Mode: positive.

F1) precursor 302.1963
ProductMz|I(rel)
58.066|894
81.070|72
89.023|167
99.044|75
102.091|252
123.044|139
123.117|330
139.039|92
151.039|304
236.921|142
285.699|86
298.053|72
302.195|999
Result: Tentative composition C15H28NO5+. Confidence 0.50. tR 79 s.
Peak formulas, by exact mass: m/z 58.066 C3H8N+; m/z 81.070 C6H9+; m/z 89.023 C3H5O3+; m/z 99.044 C5H7O2+; m/z 102.091 C5H12NO+; m/z 123.044 C7H7O2+; m/z 123.117 C9H15+; m/z 139.039 C7H7O3+; m/z 151.039 C8H7O3+; m/z 302.195 C15H28NO5+ precursor
Possible structures for C15H27NO5 [M+H]+ (probability): CC1(C)CC(OC(=O)CCC(=O)OCCO)CC(C)(C)N1 0.38; something else 0.62

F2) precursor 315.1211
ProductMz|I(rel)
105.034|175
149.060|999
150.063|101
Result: [M+H]+ of C18H18O5, probably Diethylene glycol dibenzoate, O=C(OCCOCCOC(=O)c1ccccc1)c1ccccc1. Confidence 0.84. tR 75 s.
Peak formulas, by exact mass: m/z 105.034 C7H5O+ benzoyl; m/z 149.060 C9H9O2+
Possible structures for C18H18O5 [M+H]+ (probability): Diethylene glycol dibenzoate, O=C(OCCOCCOC(=O)c1ccccc1)c1ccccc1 0.84; something else 0.16

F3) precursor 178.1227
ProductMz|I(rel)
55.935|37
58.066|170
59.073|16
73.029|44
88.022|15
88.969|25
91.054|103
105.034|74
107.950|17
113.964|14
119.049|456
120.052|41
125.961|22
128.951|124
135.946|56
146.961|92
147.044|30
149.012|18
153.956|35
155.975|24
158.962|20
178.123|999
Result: Likely formula C11H16NO ([M]+, ion C11H16NO+). Confidence 0.83. tR 79 s.
Peak formulas, by exact mass: m/z 58.066 C3H8N+; m/z 91.054 C7H7+ (C4H9NO lost); m/z 105.034 C7H5O+ (C4H11N lost); m/z 119.049 C8H7O+ (C3H9N lost); m/z 178.123 C11H16NO+ precursor
Possible structures for C11H16NO [M]+ (probability): trimethyl(phenacyl)azanium, C[N+](C)(C)CC(=O)c1ccccc1 0.52; something else 0.48

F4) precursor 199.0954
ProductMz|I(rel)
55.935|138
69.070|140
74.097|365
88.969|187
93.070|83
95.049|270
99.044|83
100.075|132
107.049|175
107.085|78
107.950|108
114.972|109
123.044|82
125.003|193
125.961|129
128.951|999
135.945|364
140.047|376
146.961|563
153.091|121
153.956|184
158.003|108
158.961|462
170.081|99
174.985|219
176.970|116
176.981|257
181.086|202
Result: The ion is C10H15O4+. A better scan would help confirm this. Some main peaks are unassigned, so the spectrum may be mixed. tR 76 s.

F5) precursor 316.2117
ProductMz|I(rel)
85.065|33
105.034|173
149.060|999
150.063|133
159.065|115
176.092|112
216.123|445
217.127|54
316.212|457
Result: Tentatively COC(=O)CCC(=O)OCCN1C(C)(C)CC(O)CC1(C)C or a related isomer (C16H29NO5, [M+H]+). Confidence 0.52. tR 81 s.
Peak formulas, by exact mass: m/z 105.034 C7H5O+; m/z 149.060 C9H9O2+; m/z 159.065 C7H11O4+; m/z 176.092 C7H14NO4+; m/z 216.123 C10H18NO4+; m/z 316.212 C16H30NO5+ precursor
Possible structures for C16H29NO5 [M+H]+ (probability): COC(=O)CCC(=O)OCCN1C(C)(C)CC(O)CC1(C)C 0.41; C=C(CC(=O)OC)OOCCN1C(C)(C)CC(O)CC1(C)C 0.07; COC(=O)CCC(=O)OCCN1C(C)(C)CCC(O)C1(C)C 0.05; something else 0.47

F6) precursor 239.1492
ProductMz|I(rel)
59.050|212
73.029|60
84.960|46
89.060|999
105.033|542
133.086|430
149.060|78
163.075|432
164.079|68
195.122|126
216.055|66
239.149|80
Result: Tentatively pentaethylene glycol, OCCOCCOCCOCCOCCO or a related isomer (C10H22O6, [M+H]+). Class: Organooxygen compounds. Confidence 0.63. tR 71 s.
Peak formulas, by exact mass: m/z 59.050 C3H7O+; m/z 73.029 C3H5O2+; m/z 89.060 C4H9O2+; m/z 105.033 C7H5O+; m/z 133.086 C6H13O3+; m/z 195.122 C8H19O5+ (C2H4O lost); m/z 239.149 C10H23O6+ precursor
Possible structures for C10H22O6 [M+H]+ (probability): pentaethylene glycol, OCCOCCOCCOCCOCCO 0.27; something else 0.73

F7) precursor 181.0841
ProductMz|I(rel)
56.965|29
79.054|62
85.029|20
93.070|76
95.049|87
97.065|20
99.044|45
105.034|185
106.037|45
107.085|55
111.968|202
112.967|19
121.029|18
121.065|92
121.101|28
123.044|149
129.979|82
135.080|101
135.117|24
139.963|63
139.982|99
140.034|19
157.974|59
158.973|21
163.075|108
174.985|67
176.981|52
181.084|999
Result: By mass alone: 121.101 C9H13+, 107.085 C8H11+, 93.070 C7H9+, 85.029 C4H5O2+. No formula scored well. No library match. tR 68 s.

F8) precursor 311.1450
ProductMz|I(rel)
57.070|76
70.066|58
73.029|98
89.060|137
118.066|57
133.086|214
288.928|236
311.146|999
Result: By mass alone: 118.066 C8H8N+, 89.060 C4H9O2+, 73.029 C3H5O2+, 70.066 C4H8N+, 57.070 C4H9+. No formula scored well. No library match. tR 76 s.

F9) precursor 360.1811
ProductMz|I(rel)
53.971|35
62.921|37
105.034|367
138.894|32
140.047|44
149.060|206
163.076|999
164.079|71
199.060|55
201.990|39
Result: Tentatively Di(propylene glycol) dibenzoate, CC(COCC(C)OC(=O)c1ccccc1)OC(=O)c1ccccc1 (C20H22O5, [M+NH4]+). Class: Benzene and substituted derivatives. Confidence 0.61. tR 67 s.
Peak formulas, by exact mass: m/z 105.034 C7H5O+; m/z 149.060 C9H9O2+; m/z 163.076 C10H11O2+; m/z 199.060 C9H11O5+
Possible structures for C20H22O5 [M+NH4]+ (probability): Di(propylene glycol) dibenzoate, CC(COCC(C)OC(=O)c1ccccc1)OC(=O)c1ccccc1 0.61; 2-(2-benzoyloxypropoxy)propyl benzoate, CC(COC(=O)c1ccccc1)OCC(C)OC(=O)c1ccccc1 0.14; 2-(1-benzoyloxypropan-2-yloxy)propyl benzoate, CC(COC(=O)c1ccccc1)OC(C)COC(=O)c1ccccc1 0.06; 3-(3-benzoyloxypropoxy)propyl benzoate, O=C(OCCCOCCCOC(=O)c1ccccc1)c1ccccc1 0.04; something else 0.15

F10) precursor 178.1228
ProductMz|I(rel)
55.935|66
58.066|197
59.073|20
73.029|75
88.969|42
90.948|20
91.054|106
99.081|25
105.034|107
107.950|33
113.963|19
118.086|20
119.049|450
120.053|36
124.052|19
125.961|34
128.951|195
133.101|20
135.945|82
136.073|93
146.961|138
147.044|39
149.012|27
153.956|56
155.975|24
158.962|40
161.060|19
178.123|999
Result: Likely formula C11H16NO ([M]+, ion C11H16NO+). Confidence 0.82. tR 68 s.
Peak formulas, by exact mass: m/z 58.066 C3H8N+; m/z 91.054 C7H7+ (C4H9NO lost); m/z 99.081 C6H11O+ (C5H5N lost); m/z 105.034 C7H5O+ (C4H11N lost); m/z 119.049 C8H7O+ (C3H9N lost); m/z 133.101 C10H13+ (CH3NO lost); m/z 178.123 C11H16NO+ precursor
Possible structures for C11H16NO [M]+ (probability): trimethyl(phenacyl)azanium, C[N+](C)(C)CC(=O)c1ccccc1 0.51; something else 0.49

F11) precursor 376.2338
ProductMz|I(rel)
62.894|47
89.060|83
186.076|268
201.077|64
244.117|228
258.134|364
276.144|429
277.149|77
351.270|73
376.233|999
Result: Tentative formulas, best first: C18H34NO7+ (score 0.68, explains 78%). Under C18H34NO7+: assigned ions: 276.144 C12H22NO6+, 258.134 C12H20NO5+, 244.117 C11H18NO5+, 201.077 C9H13O5+, 186.076 C8H12NO4+, 89.060 C4H9O2+. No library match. tR 80 s.

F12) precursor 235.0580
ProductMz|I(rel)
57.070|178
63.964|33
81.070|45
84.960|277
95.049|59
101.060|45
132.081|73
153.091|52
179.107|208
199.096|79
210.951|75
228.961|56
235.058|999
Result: Tentative composition C10H12NaO5+. Another ion of the same compound would help confirm this. tR 64 s.

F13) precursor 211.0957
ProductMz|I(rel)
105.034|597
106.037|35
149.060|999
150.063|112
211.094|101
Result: Tentatively 2-(2-Hydroxyethoxy)ethyl benzoate, O=C(OCCOCCO)c1ccccc1 or a related isomer (C11H14O4, [M+H]+). Class: Benzene and substituted derivatives. Confidence 0.52. tR 73 s.
Peak formulas, by exact mass: m/z 105.034 C7H5O+; m/z 149.060 C9H9O2+ (C2H6O2 lost); m/z 211.094 C11H15O4+ precursor
Possible structures for C11H14O4 [M+H]+ (probability): 2-(2-Hydroxyethoxy)ethyl benzoate, O=C(OCCOCCO)c1ccccc1 0.44; something else 0.56

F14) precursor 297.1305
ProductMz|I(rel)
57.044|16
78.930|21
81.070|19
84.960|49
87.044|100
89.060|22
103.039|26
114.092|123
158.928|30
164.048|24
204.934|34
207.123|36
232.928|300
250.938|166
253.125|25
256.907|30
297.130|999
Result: Tentative composition C13H22NaO6+. Another ion of the same compound would help confirm this. tR 67 s.

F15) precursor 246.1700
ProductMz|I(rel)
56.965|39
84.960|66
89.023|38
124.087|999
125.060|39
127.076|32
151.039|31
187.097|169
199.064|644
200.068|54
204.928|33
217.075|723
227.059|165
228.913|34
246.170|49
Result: The ion is C12H24NO4+. A better scan would help confirm this. Some main peaks are unassigned, so the spectrum may be mixed. tR 63 s.

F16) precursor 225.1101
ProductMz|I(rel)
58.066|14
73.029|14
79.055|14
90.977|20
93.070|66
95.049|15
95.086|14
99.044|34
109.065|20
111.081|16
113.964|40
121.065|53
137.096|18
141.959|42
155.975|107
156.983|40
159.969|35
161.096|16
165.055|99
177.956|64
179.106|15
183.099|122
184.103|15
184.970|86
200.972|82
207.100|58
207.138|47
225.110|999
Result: Tentative composition C10H18NaO4+. A better scan would help confirm this. tR 62 s.

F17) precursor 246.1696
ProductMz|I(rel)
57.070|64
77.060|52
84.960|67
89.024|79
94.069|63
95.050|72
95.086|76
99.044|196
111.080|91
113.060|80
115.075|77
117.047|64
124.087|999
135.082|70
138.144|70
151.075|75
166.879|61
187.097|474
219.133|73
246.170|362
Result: The ion is C12H24NO4+. A better scan would help confirm this. tR 73 s.

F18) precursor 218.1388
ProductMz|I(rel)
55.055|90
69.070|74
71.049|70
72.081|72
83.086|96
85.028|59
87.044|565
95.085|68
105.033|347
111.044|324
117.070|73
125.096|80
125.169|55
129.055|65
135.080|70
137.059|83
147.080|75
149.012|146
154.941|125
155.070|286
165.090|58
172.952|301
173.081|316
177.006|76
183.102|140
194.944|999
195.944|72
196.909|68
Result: Likely formula C10H16O4 ([M+NH4]+, ion C10H20NO4+). Confidence 0.86. tR 81 s.
Peak formulas, by exact mass: m/z 55.055 C4H7+; m/z 69.070 C5H9+; m/z 71.049 C4H7O+; m/z 83.086 C6H11+; m/z 85.028 C4H5O2+; m/z 87.044 C4H7O2+; m/z 95.085 C7H11+; m/z 105.033 C7H5O+; m/z 111.044 C6H7O2+; m/z 117.070 C9H9+; m/z 125.096 C8H13O+ (C2H7NO3 lost); m/z 129.055 C6H9O3+ (C4H11NO lost); m/z 135.080 C9H11O+ (CH9NO3 lost); m/z 137.059 C8H9O2+ (C2H11NO2 lost); m/z 147.080 C10H11O+ (H9NO3 lost); m/z 155.070 C8H11O3+ (C2H9NO lost); m/z 165.090 C10H13O2+ (2 H2O + NH3 lost); m/z 173.081 C8H13O4+ (C2H7N lost); m/z 183.102 C10H15O3+ (H2O + NH3 lost)

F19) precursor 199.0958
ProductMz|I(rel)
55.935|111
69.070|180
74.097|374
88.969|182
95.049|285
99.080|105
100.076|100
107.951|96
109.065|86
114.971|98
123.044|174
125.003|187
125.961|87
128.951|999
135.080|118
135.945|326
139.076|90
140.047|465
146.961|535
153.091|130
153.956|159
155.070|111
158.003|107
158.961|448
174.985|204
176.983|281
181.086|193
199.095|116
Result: The ion is C10H15O4+. A better scan would help confirm this. Some main peaks are unassigned, so the spectrum may be mixed. tR 62 s.

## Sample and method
Instrument: Q Exactive
Method: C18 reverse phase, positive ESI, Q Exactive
Run type: blank
Tags: SEED, untargeted metabolomics, fecal
MassIVE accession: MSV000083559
